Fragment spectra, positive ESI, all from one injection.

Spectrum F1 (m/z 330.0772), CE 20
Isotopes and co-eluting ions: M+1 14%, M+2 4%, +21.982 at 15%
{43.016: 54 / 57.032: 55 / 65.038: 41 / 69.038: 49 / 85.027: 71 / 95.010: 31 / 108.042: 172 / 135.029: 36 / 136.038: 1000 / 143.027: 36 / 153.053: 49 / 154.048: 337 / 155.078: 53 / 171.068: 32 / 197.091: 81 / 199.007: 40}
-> Best ion formula, uncertain: C13H16NO9+. This scan alone may not settle the call. Estimated probability 0.74. Elutes at 5.4 min.
Assigned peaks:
- 43.016: C2H3O+
- 57.032: C3H5O+
- 65.038: C5H5+
- 85.027: C4H5O2+
- 108.042: C6H6NO+
- 136.038: C7H6NO2+
- 153.053: C8H9O3+
- 154.048: C7H8NO3+

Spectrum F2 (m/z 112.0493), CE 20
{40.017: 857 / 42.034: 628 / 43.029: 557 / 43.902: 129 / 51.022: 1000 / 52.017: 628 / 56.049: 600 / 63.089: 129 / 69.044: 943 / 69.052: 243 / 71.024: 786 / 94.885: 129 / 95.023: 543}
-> The ion is C4H6N3O+. Likely class: Diazines. Estimated probability 1.00. Elutes at 5.3 min.
Assigned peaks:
- 40.017: C2H2N+ (C2H4N2O lost)
- 42.034: C2H4N+ (C2H2N2O lost)
- 52.017: C3H2N+ (CH4N2O lost)
- 56.049: C3H6N+ (CN2O lost)
- 69.044: C3H5N2+ (HNCO lost)
- 71.024: C2H3N2O+ (C2H3N lost)
- 95.023: C4H3N2O+ (NH3 lost)

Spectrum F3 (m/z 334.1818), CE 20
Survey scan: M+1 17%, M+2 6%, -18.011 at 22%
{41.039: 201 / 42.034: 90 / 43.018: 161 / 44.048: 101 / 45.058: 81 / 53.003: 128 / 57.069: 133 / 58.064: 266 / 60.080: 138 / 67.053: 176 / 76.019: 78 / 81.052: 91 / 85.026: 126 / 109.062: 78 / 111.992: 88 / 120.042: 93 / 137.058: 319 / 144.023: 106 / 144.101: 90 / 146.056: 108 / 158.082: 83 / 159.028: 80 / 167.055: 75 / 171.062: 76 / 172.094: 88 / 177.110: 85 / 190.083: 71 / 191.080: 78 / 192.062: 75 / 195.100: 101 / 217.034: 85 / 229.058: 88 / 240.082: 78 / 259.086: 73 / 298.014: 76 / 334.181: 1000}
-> Best ion formula, uncertain: C15H28NO7+. This spectrum alone may not be enough to confirm it. Estimated probability 0.59. Elutes at 5.4 min.
Assigned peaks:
- 41.039: C3H5+
- 43.018: C2H3O+
- 53.003: C3HO+
- 57.069: C4H9+
- 67.053: C5H7+
- 137.058: C8H9O2+
- 158.082: C7H12NO3+
- 159.028: C6H7O5+
- 167.055: C5H11O6+
- 171.062: C8H11O4+
- 177.110: C8H17O4+
- 334.181: precursor

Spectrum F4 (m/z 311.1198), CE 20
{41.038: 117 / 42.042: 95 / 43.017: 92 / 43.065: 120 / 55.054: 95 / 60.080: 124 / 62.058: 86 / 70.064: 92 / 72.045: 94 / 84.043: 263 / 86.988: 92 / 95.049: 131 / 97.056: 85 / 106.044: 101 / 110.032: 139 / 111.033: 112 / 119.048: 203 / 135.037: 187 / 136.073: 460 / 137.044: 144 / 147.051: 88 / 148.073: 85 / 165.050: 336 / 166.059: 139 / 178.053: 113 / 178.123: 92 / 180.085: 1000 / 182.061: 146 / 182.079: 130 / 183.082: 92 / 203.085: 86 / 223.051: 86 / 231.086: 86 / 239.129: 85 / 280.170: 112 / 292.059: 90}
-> Best ion formula, uncertain: C12H20N2NaO6+. This spectrum alone may not be enough to confirm it. Estimated probability 0.73. The spectrum may be mixed. Elutes at 5.4 min.
Candidates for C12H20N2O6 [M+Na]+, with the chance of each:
- CC(=O)NC(CCC(=O)NC(C(=O)O)C(C)C)C(=O)O (in silico) (0.12)
- CCCC(NC(=O)CCC(NC(C)=O)C(=O)O)C(=O)O (0.05)
- not listed (0.83)
Assigned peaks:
- 41.038: C3H5+
- 43.017: C2H3O+
- 55.054: C4H7+
- 60.080: C3H10N+
- 70.064: C4H8N+
- 72.045: C3H6NO+
- 95.049: C6H7O+
- 119.048: C8H7O+
- 137.044: C4H9O5+
- 147.051: C6H8N2NaO+
- 148.073: C7H11NNaO+
- 178.123: C11H16NO+
- 180.085: C6H14NO5+
- 182.079: C7H13NNaO3+
- 231.086: C10H15O6+ (C2H5N2Na lost)

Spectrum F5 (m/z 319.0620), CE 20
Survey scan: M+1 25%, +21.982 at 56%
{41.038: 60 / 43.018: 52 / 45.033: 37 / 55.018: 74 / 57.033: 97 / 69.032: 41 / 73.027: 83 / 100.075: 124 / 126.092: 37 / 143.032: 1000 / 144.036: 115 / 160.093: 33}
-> Likely formula C12H14O10 ([M+H]+, ion C12H15O10+). Estimated probability 0.88. Elutes at 5.4 min.
Assigned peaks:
- 41.038: C3H5+
- 43.018: C2H3O+
- 55.018: C3H3O+
- 57.033: C3H5O+
- 69.032: C4H5O+
- 73.027: C3H5O2+
- 143.032: C6H7O4+

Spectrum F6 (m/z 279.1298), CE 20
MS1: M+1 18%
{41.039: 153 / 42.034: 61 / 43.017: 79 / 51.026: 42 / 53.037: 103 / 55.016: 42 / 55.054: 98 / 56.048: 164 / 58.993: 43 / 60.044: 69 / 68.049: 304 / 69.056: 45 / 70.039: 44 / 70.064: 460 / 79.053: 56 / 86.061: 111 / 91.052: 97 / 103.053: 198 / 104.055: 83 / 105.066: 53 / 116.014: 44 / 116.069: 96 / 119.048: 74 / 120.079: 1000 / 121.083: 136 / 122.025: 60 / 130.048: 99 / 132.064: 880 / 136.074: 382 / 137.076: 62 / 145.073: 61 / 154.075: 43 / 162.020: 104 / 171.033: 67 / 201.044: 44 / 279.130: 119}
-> Tentatively NC(Cc1ccccc1)C(=O)N1CC(O)CC1C(=O)O or a related isomer (C14H18N2O4, [M+H]+). Estimated probability 0.62. Elutes at 5.4 min.
Candidates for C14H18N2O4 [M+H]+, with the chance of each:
- NC(Cc1ccccc1)C(=O)N1CC(O)CC1C(=O)O (0.62)
- not listed (0.38)
Assigned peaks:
- 41.039: C3H5+
- 42.034: C2H4N+
- 43.017: C2H3O+
- 53.037: C4H5+
- 55.054: C4H7+
- 56.048: C3H6N+
- 60.044: C2H6NO+
- 68.049: C4H6N+
- 70.064: C4H8N+
- 79.053: C6H7+
- 86.061: C4H8NO+
- 91.052: C7H7+
- 103.053: C8H7+
- 105.066: C3H9N2O2+
- 116.069: C5H10NO2+
- 119.048: C8H7O+
- 120.079: C8H10N+
- 122.025: C6H4NO2+
- 130.048: C5H8NO3+
- 132.064: C5H10NO3+
- 136.074: C8H10NO+
- 279.130: precursor

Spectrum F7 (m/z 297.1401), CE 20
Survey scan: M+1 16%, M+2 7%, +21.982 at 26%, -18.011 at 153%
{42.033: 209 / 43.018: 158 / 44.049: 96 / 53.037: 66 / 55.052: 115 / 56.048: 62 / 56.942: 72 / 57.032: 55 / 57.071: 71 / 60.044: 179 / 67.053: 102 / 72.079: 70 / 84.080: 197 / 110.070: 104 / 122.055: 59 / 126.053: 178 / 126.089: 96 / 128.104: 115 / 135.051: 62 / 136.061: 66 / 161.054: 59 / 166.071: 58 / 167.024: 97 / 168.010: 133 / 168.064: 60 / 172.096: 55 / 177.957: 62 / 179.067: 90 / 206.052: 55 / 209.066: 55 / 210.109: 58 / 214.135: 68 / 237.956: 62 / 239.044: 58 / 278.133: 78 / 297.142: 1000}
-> By mass alone: 84.080 C5H10N+, 72.079 C4H10N+, 60.044 C2H6NO+, 57.071 C4H9+, 57.032 C3H5O+, 56.048 C3H6N+, 55.052 C4H7+, 44.049 C2H6N+, 43.018 C2H3O+, 42.033 C2H4N+. Elutes at 5.4 min.

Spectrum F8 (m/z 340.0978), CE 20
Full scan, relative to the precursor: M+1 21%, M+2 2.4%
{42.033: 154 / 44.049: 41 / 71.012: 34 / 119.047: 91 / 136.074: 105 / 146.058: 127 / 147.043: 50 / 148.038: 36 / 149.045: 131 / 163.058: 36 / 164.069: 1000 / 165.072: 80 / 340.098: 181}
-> Likely formula C15H17NO8 ([M+H]+, ion C15H18NO8+). Estimated probability 0.88. Elutes at 5.3 min.
Assigned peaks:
- 42.033: C2H4N+
- 44.049: C2H6N+
- 119.047: C8H7O+
- 136.074: C8H10NO+
- 146.058: C9H8NO+
- 147.043: C9H7O2+
- 149.045: C5H9O5+
- 164.069: C9H10NO2+
- 340.098: precursor

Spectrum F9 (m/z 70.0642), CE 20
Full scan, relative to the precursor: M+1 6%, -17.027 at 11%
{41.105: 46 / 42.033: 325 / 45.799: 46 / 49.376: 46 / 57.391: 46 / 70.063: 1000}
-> Likely formula C4H7N ([M+H]+, ion C4H8N+). This scan alone may not settle the call. Estimated probability 0.89. Elutes at 5.4 min.
Assigned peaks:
- 42.033: C2H4N+ (C2H4 lost)
- 70.063: precursor

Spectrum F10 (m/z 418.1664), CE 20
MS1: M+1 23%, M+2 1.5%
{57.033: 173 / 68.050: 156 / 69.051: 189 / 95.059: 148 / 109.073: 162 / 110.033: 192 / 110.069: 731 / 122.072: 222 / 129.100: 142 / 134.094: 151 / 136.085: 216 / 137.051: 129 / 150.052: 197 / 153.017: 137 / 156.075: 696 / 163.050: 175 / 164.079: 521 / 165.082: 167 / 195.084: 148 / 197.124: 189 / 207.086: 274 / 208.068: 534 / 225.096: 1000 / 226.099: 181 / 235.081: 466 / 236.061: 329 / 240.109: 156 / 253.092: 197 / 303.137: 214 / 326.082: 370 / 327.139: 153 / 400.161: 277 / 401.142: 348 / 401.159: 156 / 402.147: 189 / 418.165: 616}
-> Likely formula C19H23N5O6 ([M+H]+, ion C19H24N5O6+). This scan alone may not settle the call. Estimated probability 0.80. Elutes at 5.4 min.
Candidates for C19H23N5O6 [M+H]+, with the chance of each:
- NC(CC(=O)O)C(=O)NC(Cc1cnc[nH]1)C(=O)NC(Cc1ccccc1)C(=O)O (0.30)
- not listed (0.70)
Assigned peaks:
- 57.033: C3H5O+
- 68.050: C4H6N+
- 95.059: C5H7N2+
- 110.033: C4H4N3O+
- 110.069: C5H8N3+
- 134.094: C9H12N+
- 136.085: C7H10N3+
- 153.017: C7H5O4+
- 156.075: C6H10N3O2+
- 163.050: C8H7N2O2+
- 197.124: C5H17N4O4+
- 225.096: C9H13N4O3+
- 235.081: C10H11N4O3+
- 236.061: C5H10N5O6+
- 253.092: C10H13N4O4+
- 400.161: C19H22N5O5+ (H2O lost)
- 401.142: C19H21N4O6+ (NH3 lost)
- 418.165: precursor

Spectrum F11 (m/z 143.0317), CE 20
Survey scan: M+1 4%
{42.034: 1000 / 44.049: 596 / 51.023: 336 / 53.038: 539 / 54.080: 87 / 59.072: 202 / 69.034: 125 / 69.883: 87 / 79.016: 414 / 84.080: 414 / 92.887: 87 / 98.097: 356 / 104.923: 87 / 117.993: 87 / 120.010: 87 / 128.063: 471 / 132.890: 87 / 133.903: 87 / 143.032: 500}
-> Precursor loses CH2O2 + H2O to 79.016. Elutes at 5.4 min.

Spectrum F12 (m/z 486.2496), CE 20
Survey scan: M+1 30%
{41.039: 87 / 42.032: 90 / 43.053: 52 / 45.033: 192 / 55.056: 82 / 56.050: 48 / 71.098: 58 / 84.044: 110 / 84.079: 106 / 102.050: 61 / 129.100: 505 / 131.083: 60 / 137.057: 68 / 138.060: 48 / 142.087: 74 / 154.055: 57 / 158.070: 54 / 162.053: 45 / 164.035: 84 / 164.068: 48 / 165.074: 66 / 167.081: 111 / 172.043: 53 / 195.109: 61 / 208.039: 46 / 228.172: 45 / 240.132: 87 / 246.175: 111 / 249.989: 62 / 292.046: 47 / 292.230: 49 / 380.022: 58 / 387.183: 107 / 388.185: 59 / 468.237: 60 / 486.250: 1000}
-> Best ion formula, uncertain: C21H36N5O8+. This scan alone may not settle the call. Estimated probability 0.78. Elutes at 5.4 min.
Assigned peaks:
- 41.039: C3H5+
- 42.032: C2H4N+
- 43.053: C3H7+
- 45.033: C2H5O+
- 56.050: C3H6N+
- 84.044: C4H6NO+
- 84.079: C5H10N+
- 131.083: C5H11N2O2+
- 137.057: C3H9N2O4+
- 142.087: C7H12NO2+
- 158.070: C9H8N3+
- 162.053: C9H8NO2+
- 165.074: C6H13O5+
- 167.081: C8H11N2O2+
- 195.109: C5H15N4O4+
- 240.132: C11H18N3O3+
- 292.230: C12H30N5O3+
- 387.183: C16H27N4O7+ (C5H9NO lost)
- 486.250: precursor

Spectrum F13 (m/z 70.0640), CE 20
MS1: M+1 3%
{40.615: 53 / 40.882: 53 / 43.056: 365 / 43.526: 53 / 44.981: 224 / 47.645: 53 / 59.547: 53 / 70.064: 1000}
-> The ion is C4H8N+. This scan alone may not settle the call. Elutes at 5.4 min.

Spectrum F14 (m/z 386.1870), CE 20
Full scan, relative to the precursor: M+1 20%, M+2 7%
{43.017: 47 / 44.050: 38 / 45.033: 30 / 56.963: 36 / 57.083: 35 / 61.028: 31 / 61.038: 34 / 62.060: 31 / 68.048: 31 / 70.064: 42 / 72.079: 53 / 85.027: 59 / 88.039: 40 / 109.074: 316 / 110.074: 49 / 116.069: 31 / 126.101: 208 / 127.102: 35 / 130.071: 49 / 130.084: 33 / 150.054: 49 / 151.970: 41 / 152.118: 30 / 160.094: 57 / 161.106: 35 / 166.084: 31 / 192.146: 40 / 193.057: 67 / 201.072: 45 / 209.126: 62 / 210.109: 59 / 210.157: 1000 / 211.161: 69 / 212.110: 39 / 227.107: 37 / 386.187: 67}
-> Precursor loses C6H8O6 to 210.157. By mass alone: 72.079 C4H10N+. Elutes at 5.4 min.

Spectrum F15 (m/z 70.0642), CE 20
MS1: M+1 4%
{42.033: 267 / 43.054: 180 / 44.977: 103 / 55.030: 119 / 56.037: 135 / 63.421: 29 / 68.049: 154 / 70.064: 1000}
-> Likely formula C4H7N ([M+H]+, ion C4H8N+). Elutes at 5.4 min.

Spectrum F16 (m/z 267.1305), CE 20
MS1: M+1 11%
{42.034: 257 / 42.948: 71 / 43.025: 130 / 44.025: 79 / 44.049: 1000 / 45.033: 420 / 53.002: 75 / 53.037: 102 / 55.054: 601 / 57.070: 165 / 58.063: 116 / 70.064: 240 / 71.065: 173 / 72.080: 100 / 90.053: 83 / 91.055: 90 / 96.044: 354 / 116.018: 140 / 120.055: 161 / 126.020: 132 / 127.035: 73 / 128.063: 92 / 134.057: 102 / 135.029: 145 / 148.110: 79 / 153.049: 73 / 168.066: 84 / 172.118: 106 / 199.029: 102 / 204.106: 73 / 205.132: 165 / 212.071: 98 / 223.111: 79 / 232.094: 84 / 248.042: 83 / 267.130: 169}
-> Ranked ion formulas (unconfirmed): C13H19N2O4+ (score 0.18, explains 84%). By mass alone: 90.053 C3H8NO2+, 72.080 C4H10N+, 70.064 C4H8N+, 58.063 C3H8N+, 57.070 C4H9+, 55.054 C4H7+, 45.033 C2H5O+, 44.049 C2H6N+, 42.034 C2H4N+. Elutes at 5.4 min.

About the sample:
Source: Homo sapiens
Instrument: Bruker TIMS tof MS
Material: urine
Extract: FASP filtrate
Sample: chromatography: Reversed phase; Bruker Intensity Solo 1.8 C18-2 (2.1 × 100 mm 1.8 μm 90 Å); sample source: Urine; factor: Metabolite peak Area
Title: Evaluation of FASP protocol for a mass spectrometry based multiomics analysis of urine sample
